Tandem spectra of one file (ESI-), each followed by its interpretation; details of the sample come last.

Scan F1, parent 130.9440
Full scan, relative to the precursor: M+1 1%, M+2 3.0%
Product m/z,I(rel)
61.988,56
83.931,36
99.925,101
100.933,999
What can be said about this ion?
Likely inorganic or metal-containing ion. It comes off at 360 s. Energy setting: 35.

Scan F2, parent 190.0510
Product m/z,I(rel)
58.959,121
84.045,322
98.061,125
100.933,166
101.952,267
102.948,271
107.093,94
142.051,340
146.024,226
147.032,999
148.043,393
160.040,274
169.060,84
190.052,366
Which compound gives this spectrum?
Composition C10H8NO3-; not identified further. The spectrum may be mixed. It comes off at 360 s. Energy setting: 35.

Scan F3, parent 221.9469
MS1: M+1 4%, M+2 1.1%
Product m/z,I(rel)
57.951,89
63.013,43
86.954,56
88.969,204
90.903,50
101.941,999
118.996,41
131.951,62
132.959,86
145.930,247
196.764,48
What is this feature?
Likely inorganic or metal-containing ion. It comes off at 360 s. Energy setting: 35.

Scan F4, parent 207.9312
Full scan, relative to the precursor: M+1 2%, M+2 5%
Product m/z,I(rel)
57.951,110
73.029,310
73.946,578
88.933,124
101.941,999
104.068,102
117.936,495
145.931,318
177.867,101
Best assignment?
Likely inorganic or metal-containing ion. It comes off at 360 s. Energy setting: 35.

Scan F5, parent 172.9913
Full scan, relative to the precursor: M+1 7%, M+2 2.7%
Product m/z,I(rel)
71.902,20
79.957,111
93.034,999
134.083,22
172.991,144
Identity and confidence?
[M-H]- of C6H6O4S; a weak lead is Phenylsulfate, O=S(=O)(O)Oc1ccccc1 or something close to it. It comes off at 361 s. Energy setting: 35.
Peaks:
  172.991: C6H5O4S- precursor
  93.034: C6H5O- loss of SO3
Structure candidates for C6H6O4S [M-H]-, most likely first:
  Phenylsulfate, O=S(=O)(O)Oc1ccccc1: 0.48
  O-phenolsulfonic acid, O=S(=O)(O)c1ccccc1O: 0.07
  m-Phenolsulfonic acid, O=S(=O)(O)c1cccc(O)c1: 0.04
  other: 0.41

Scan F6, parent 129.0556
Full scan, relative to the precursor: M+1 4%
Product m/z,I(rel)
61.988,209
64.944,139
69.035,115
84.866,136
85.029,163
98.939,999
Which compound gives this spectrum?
Tentative composition C6H9O3-. A better scan would help confirm this. Some main peaks are unassigned, so the spectrum may be mixed. It comes off at 361 s. Energy setting: 35.

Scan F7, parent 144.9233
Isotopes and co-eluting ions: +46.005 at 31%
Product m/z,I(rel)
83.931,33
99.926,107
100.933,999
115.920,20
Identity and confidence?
Likely inorganic or metal-containing ion. It comes off at 361 s. Energy setting: 35.

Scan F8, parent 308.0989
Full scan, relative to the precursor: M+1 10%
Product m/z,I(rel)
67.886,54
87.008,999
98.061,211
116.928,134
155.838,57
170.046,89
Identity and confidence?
Tentatively N-acetylneuraminate, CC(=O)NC1C(O)CC(O)(C(=O)O)OC1C(O)C(O)CO (C11H19NO9, [M-H]-). It comes off at 361 s. Energy setting: 35.
Peaks:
  170.046: C7H8NO4-
  98.061: C5H8NO-
  87.008: C3H3O3-
Structure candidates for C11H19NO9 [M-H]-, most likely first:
  N-acetylneuraminate, CC(=O)NC1C(O)CC(O)(C(=O)O)OC1C(O)C(O)CO: 0.52
  Aceneuramic acid, CC(=O)NC(C(O)CC(=O)C(=O)O)C(O)C(O)C(O)CO: 0.08
  other: 0.40

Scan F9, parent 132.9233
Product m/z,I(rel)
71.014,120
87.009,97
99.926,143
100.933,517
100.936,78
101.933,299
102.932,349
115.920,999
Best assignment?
Likely inorganic or metal-containing ion. It comes off at 361 s. Energy setting: 35.

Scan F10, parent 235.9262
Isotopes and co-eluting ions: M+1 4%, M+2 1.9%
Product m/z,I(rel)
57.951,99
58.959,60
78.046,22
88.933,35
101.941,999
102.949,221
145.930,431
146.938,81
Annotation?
Likely inorganic or metal-containing ion. It comes off at 362 s. Energy setting: 35.

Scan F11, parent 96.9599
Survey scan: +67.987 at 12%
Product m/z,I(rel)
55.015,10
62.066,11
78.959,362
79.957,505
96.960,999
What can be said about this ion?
Likely inorganic or metal-containing ion. It comes off at 362 s. Energy setting: 35.

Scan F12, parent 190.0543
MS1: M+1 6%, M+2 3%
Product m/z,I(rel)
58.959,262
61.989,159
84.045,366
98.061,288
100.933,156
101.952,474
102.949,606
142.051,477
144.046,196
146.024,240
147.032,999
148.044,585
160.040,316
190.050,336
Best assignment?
Composition C7H12NO3S-; not identified further. A better scan would help confirm this. Some main peaks are unassigned, so the spectrum may be mixed. It comes off at 362 s. Energy setting: 35.

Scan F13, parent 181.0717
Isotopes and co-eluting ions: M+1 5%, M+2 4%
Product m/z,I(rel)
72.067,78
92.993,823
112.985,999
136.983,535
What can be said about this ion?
Tentative composition C6H13O6-. Some main peaks are unassigned, so the spectrum may be mixed. It comes off at 362 s. Energy setting: 35.

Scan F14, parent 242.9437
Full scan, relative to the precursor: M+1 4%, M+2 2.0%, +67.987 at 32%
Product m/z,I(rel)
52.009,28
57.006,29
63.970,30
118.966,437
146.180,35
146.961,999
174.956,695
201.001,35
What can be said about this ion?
Likely inorganic or metal-containing ion. A better scan would help confirm this. It comes off at 362 s. Energy setting: 35.

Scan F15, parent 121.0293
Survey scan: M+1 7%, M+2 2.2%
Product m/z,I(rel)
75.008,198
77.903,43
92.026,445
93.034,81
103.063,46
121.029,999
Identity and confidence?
[M-H]- of C7H6O2; a weak lead is 4-hydroxybenzaldehyde, O=Cc1ccc(O)cc1 or something close to it. Likely class: Organooxygen compounds. It comes off at 363 s. Energy setting: 35.
Peaks:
  121.029: C7H5O2- precursor
  93.034: C6H5O- loss of CO
  92.026: C6H4O-•
Structure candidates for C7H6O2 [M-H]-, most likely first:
  4-hydroxybenzaldehyde, O=Cc1ccc(O)cc1: 0.49
  3-Hydroxybenzaldehyde, O=Cc1cccc(O)c1: 0.18
  3-(hydroxymethylidene)cyclopenta-1,4-diene-1-carbaldehyde, O=CC1=CC(=CO)C=C1: 0.04
  other: 0.29

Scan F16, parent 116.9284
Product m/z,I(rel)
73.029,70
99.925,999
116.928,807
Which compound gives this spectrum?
Likely inorganic or metal-containing ion. It comes off at 364 s. Energy setting: 35.

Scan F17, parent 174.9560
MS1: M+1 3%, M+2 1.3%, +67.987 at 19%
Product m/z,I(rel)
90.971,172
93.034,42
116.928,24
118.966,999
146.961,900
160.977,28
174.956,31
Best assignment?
Reads as calcium adduct ion (CaC3H3O6-). It comes off at 364 s. Energy setting: 35.

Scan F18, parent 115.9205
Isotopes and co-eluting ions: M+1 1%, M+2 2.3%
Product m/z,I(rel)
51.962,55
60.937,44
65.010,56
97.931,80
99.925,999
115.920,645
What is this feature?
Likely inorganic or metal-containing ion. It comes off at 364 s. Energy setting: 35.

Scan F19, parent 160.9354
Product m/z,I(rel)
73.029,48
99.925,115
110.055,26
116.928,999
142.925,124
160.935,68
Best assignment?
Likely inorganic or metal-containing ion. It comes off at 364 s. Energy setting: 35.

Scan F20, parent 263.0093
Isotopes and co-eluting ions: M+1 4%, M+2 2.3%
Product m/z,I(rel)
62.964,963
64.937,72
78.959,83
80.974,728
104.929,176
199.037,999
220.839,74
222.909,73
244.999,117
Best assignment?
Tentative composition C5H13O8P2-. It comes off at 365 s. Energy setting: 35.
Peaks:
  244.999: C5H11O7P2- loss of H2O
  80.974: H2O3P-
  78.959: O3P-

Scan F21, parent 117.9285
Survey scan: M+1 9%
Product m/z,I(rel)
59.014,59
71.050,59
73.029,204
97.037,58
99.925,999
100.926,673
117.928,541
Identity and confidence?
Likely inorganic or metal-containing ion. It comes off at 365 s. Energy setting: 35.

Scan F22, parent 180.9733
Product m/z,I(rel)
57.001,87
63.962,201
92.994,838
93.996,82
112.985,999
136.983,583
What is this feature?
Likely inorganic or metal-containing ion. The spectrum may be mixed. It comes off at 365 s. Energy setting: 35.

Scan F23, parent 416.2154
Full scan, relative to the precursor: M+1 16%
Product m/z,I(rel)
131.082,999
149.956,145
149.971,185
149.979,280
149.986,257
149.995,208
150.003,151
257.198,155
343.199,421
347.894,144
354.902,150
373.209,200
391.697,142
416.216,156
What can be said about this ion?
C17H30N5O7-; most likely C17H31N5O7 as [M-H]-. No structure assigned. A better scan would help confirm this. It comes off at 365 s. Energy setting: 35.
Peaks:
  416.216: C17H30N5O7- precursor
  373.209: C16H29N4O6- loss of HNCO
  343.199: C15H27N4O5- loss of C2H3NO2
  257.198: C12H25N4O2-
  131.082: C5H11N2O2-

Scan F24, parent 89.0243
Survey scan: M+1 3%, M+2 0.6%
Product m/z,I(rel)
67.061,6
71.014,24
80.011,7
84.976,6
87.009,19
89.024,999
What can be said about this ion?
C3H5O3-; most likely C3H6O3 as [M-H]-. No structure assigned. It comes off at 365 s. Energy setting: 35.

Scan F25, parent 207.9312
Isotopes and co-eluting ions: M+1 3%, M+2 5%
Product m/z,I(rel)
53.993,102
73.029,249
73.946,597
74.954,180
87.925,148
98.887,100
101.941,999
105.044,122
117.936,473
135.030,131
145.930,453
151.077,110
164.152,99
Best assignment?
Likely inorganic or metal-containing ion. It comes off at 365 s. Energy setting: 35.

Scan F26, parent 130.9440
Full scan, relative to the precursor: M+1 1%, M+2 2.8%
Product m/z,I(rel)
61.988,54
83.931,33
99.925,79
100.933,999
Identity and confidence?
Likely inorganic or metal-containing ion. It comes off at 365 s. Energy setting: 35.

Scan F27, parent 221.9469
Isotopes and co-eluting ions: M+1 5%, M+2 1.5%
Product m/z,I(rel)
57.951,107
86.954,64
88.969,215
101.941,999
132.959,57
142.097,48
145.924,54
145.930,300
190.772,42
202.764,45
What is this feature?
Likely inorganic or metal-containing ion. It comes off at 366 s. Energy setting: 35.

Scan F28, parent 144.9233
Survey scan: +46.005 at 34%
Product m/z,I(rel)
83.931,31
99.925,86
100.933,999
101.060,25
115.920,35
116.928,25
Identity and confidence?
Likely inorganic or metal-containing ion. It comes off at 366 s. Energy setting: 35.

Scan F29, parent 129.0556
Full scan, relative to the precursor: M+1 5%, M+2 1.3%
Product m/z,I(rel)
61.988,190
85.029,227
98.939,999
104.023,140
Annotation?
Tentative composition C6H9O3-. Some main peaks are unassigned, so the spectrum may be mixed. It comes off at 366 s. Energy setting: 35.

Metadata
Organism or sample type: Homo sapiens
MS platform: Thermo Fusion Tribrid Orbitrap
Clinical group: non-IBD control
Treatment: none (non-IBD control)
Material: colon biopsy
Run details: chromatography: Reversed phase; ACQUITY UPLC CSH C18 (100 x 1 mm, 1.7 um); factor: Control; sample source: Biopsy
Dataset: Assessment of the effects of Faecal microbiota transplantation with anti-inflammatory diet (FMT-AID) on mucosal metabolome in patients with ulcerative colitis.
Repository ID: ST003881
